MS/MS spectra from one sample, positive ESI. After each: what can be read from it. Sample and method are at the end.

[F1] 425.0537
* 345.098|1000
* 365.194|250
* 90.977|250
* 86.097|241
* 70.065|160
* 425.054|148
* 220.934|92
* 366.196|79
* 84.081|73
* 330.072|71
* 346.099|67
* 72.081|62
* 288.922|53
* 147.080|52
Mass differences fit SO3 to 345.098. Fragments with one fitting formula: 86.097 C5H12N+, 84.081 C5H10N+, 72.081 C4H10N+, 70.065 C4H8N+. Possible markers: 86.097 (leucine or isoleucine immonium), 70.065 (proline immonium). No confident formula. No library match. RT 3.7 min.

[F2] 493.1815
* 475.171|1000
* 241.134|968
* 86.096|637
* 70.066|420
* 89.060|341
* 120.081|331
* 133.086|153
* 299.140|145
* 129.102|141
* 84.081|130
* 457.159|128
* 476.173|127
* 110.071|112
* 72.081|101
Mass differences fit H2O to 475.171. Candidate ion formulas, none certain: C23H29N2O10+ (score 0.86, explains 83%). Assuming C23H29N2O10+: peaks explained: 475.171 C23H27N2O9+, 457.159 C23H25N2O8+, 299.140 C17H19N2O3+, 241.134 C15H17N2O+, 133.086 C6H13O3+, 129.102 C6H13N2O+, 120.081 C8H10N+, 89.060 C4H9O2+, 86.096 C5H12N+, 84.081 C5H10N+, 72.081 C4H10N+, 70.066 C4H8N+. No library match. RT 3.7 min.

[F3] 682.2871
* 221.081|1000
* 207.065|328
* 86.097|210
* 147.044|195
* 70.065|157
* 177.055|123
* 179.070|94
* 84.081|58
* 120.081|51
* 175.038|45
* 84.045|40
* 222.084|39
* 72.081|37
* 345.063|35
Fragments with one fitting formula: 120.081 C8H10N+, 86.097 C5H12N+, 84.081 C5H10N+, 70.065 C4H8N+. Possible markers: 86.097 (leucine or isoleucine immonium), 70.065 (proline immonium). No confident formula. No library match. RT 3.9 min.

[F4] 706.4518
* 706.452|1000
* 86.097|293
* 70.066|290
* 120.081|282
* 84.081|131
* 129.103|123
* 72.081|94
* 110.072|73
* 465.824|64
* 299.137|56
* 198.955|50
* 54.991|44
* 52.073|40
Fragments with one fitting formula: 129.103 C6H13N2O+, 120.081 C8H10N+, 110.072 C5H8N3+, 86.097 C5H12N+, 84.081 C5H10N+, 72.081 C4H10N+, 70.066 C4H8N+. Possible markers: 120.081 (phenylalanine immonium), 110.072 (histidine immonium), 86.097 (leucine or isoleucine immonium). No confident formula. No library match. RT 3.8 min.

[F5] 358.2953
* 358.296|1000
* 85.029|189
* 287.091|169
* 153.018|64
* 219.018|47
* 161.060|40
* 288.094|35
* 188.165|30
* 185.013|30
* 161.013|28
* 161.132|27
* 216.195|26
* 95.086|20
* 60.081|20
Best ion formula, uncertain: C20H40NO4+. RT 3.7 min.

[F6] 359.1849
* 85.029|1000 (C4H5O2+)
* 95.086|151 (C7H11+)
* 81.070|143 (C6H9+)
* 147.080|125 (C10H11O+)
* 60.081|120
* 86.032|92
* 237.127|86 (C17H17O+)
* 84.081|85
* 171.080|76 (C12H11O+)
* 273.161|52
* 161.133|52 (C12H17+)
* 93.070|45 (C7H9+)
* 210.129|45
* 109.101|43 (C8H13+)
Tentatively prednisone, CC12C=CC(=O)C=C1CCC1C2C(=O)CC2(C)C1CCC2(O)C(=O)CO (C21H26O5, [M+H]+). Estimated probability 0.63. RT 3.8 min.
Structure candidates for C21H26O5 [M+H]+, most likely first: prednisone, CC12C=CC(=O)C=C1CCC1C2C(=O)CC2(C)C1CCC2(O)C(=O)CO: 0.63; CC12C=CC(=O)C=C1CCC1C2C(O)CC2(C)C1CC1OC12C(=O)CO: 0.13; something else: 0.24

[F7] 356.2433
* 356.244|1000 (precursor)
* 99.081|935 (C6H11O+)
* 71.086|668 (C5H11+)
* 90.977|382
* 167.144|275 (C11H19O+)
* 60.081|231 (C3H10N+)
* 85.029|190 (C4H5O2+)
* 220.935|150
* 144.102|109 (C7H14NO2+)
* 297.171|69 (C16H25O5+)
* 288.924|40
* 189.055|40 (C11H9O3+)
* 274.144|37
* 86.097|37
A weak lead: CAR 12:2;O, C19H33NO5, [M+H]+. Estimated probability 0.80. RT 3.8 min.

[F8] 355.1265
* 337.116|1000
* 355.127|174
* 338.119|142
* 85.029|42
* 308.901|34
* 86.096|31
Mass differences fit H2O to 337.116. Candidate ion formulas, none certain: C13H24ClN2O7+ (score 0.10, explains 59%); C17H20N2NaO5+ (score 0.10, explains 54%). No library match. RT 3.7 min.

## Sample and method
Source: Homo sapiens
Acquired on: Q Exactive
Preparation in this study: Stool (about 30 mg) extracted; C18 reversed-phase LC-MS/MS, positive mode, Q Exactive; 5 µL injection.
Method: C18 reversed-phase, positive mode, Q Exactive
Clinical group: inflammatory bowel disease
Material: feces
Project: SEED - Hyperbaric
Tags: stool
MassIVE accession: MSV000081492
